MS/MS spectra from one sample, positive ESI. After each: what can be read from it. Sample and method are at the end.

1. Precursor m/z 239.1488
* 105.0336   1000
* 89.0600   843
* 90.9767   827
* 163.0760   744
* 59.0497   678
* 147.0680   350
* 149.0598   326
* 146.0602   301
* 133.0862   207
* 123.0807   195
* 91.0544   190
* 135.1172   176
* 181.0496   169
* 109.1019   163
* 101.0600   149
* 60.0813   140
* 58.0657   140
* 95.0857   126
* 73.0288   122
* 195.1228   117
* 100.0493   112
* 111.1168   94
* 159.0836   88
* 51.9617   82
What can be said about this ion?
Best ion formula, uncertain: C10H23O6+. Possibly formed in the source. Estimated probability 0.84. It comes off at 350 s.
Peaks: 59.0497 C3H7O+ | 73.0288 C3H5O2+ | 89.0600 C4H9O2+ | 91.0544 C7H7+ | 95.0857 C7H11+ | 101.0600 C5H9O2+ | 105.0336 C7H5O+ | 109.1019 C8H13+ | 111.1168 C8H15+ | 123.0807 C8H11O+ | 133.0862 C6H13O3+ | 195.1228 C8H19O5+

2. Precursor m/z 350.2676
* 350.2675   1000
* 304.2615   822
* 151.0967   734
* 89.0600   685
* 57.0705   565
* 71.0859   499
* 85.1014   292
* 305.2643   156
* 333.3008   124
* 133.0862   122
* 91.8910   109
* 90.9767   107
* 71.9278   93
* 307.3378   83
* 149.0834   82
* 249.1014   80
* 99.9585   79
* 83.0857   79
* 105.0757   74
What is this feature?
Best ion formula, uncertain: C19H37NNaO3+. Another ion of the same compound would help confirm this. Estimated probability 0.84. It comes off at 355 s.
Peaks: 57.0705 C4H9+ | 71.0859 C5H11+ | 83.0857 C6H11+ | 85.1014 C6H13+ | 304.2615 C18H35NNaO+ | 350.2675 C19H37NNaO3+ (precursor)

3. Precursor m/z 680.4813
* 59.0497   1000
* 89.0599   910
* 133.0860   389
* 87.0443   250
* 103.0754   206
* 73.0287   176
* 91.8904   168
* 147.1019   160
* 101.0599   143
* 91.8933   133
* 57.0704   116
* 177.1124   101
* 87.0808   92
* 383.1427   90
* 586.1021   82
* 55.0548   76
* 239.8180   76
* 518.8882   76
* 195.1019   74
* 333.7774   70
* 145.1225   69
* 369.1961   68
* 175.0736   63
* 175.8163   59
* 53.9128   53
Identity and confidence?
Best ion formula, uncertain: C42H67NO4P+. This scan alone may not settle the call. It comes off at 366 s.

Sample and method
Mass spectrometer: Q Exactive
Study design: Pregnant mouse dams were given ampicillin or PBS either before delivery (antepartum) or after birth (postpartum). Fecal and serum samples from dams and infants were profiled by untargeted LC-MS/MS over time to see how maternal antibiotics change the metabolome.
Method: C18 positive mode DDA Q Exactive
Run type: blank
Project: Maternal Infant Mouse Antibiotics
MassIVE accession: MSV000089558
